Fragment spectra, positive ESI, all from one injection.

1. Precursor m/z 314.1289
115.054 -> 3 | 127.054 -> 4 <C10H7+> | 141.056 -> 3 | 154.065 -> 24 <C11H8N+> | 155.062 -> 6 | 155.071 -> 9 | 167.062 -> 3 | 181.075 -> 40 <C12H9N2+> | 182.084 -> 100 <C12H10N2+•> | 183.087 -> 14 | 314.129 -> 25 <C20H16N3O+ (precursor)>
Best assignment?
Tentatively 3-(9H-pyrido[3,4-b]indol-1-ylmethyl)-1,3-dihydroindol-2-one, O=C1Nc2ccccc2C1Cc1nccc2c1[nH]c1ccccc12 (C20H15N3O, [M+H]+). RT 9.9 min.
Ranked candidates for C20H15N3O [M+H]+: 3-(9H-pyrido[3,4-b]indol-1-ylmethyl)-1,3-dihydroindol-2-one, O=C1Nc2ccccc2C1Cc1nccc2c1[nH]c1ccccc12: 0.65; something else: 0.35

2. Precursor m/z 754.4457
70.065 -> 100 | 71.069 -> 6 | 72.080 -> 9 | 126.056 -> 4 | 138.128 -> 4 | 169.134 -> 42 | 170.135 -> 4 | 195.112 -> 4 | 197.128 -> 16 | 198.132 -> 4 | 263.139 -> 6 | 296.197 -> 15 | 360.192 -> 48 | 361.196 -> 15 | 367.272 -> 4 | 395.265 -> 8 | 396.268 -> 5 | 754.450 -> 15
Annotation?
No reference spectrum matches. No formula scored well. Small ions: 169.134 C9H17N2O+, 72.080 C4H10N+, 70.065 C4H8N+. Often a marker: 70.065 (proline immonium); isomers are possible. RT 9.9 min.

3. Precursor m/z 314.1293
154.065 -> 16 <C11H8N+> | 155.071 -> 8 | 181.076 -> 35 <C12H9N2+> | 182.084 -> 100 <C12H10N2+•> | 183.087 -> 8 | 314.130 -> 27 <C20H16N3O+ (precursor)>
Which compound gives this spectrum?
Tentatively 3-(9H-pyrido[3,4-b]indol-1-ylmethyl)-1,3-dihydroindol-2-one, O=C1Nc2ccccc2C1Cc1nccc2c1[nH]c1ccccc12 (C20H15N3O, [M+H]+). RT 9.9 min.
Ranked candidates for C20H15N3O [M+H]+: 3-(9H-pyrido[3,4-b]indol-1-ylmethyl)-1,3-dihydroindol-2-one, O=C1Nc2ccccc2C1Cc1nccc2c1[nH]c1ccccc12: 0.66; something else: 0.34

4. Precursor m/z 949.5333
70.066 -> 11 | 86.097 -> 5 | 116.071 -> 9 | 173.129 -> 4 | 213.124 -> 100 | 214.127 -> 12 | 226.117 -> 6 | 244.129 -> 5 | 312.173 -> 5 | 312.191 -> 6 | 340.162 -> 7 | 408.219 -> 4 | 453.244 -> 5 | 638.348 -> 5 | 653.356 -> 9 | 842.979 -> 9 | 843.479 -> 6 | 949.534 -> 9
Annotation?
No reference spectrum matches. No formula scored well. Small ions: 116.071 C5H10NO2+, 70.066 C4H8N+. RT 9.9 min.

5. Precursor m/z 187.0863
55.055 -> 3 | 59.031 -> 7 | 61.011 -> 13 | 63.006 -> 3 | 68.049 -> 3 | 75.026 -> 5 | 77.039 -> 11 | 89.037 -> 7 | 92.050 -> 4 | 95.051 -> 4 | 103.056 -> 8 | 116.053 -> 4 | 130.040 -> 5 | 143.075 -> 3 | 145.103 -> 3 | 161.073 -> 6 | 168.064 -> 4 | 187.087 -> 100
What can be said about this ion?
Best ion formula, uncertain: C11H11N2O+. A better scan would help confirm this. RT 9.9 min.

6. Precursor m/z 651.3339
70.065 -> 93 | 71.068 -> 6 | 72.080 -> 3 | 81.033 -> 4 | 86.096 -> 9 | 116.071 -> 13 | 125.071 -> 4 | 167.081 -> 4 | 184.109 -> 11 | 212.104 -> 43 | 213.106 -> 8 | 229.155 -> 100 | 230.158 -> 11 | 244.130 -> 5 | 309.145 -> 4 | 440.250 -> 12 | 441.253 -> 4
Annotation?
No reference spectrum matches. No formula scored well. Small ions: 116.071 C5H10NO2+, 86.096 C5H12N+, 70.065 C4H8N+. Often a marker: 70.065 (proline immonium); isomers are possible. RT 9.9 min.

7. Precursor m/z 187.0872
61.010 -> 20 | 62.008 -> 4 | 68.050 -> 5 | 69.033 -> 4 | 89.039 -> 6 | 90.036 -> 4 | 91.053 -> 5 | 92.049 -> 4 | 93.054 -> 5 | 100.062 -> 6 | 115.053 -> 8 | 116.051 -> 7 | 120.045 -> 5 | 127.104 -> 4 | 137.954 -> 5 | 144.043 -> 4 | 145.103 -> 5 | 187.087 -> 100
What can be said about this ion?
Best ion formula, uncertain: C11H11N2O+. A better scan would help confirm this. RT 9.9 min.

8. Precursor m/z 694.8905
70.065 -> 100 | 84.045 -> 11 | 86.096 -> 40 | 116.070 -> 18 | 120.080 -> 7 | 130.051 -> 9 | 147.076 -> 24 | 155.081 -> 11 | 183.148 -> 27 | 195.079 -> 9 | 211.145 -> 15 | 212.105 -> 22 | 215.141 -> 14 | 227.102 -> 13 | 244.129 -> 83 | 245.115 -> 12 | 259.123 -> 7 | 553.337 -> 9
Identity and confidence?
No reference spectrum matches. No formula scored well. Small ions: 147.076 C5H11N2O3+, 86.096 C5H12N+, 84.045 C4H6NO+, 70.065 C4H8N+. Often a marker: 86.096 (leucine or isoleucine immonium), 70.065 (proline immonium); isomers are possible. RT 9.9 min.

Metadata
Species: Pseudomonas aeruginosa
Instrument: timsTOF Pro
Method: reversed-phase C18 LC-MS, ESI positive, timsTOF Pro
Extract: methanol
Medium: LB medium
Material: bacterial cell pellet
Strain: isolate F2059
Time: grown to OD600 about 2
Study: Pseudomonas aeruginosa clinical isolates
Keywords: Pseudomonas aeruginosa
MassIVE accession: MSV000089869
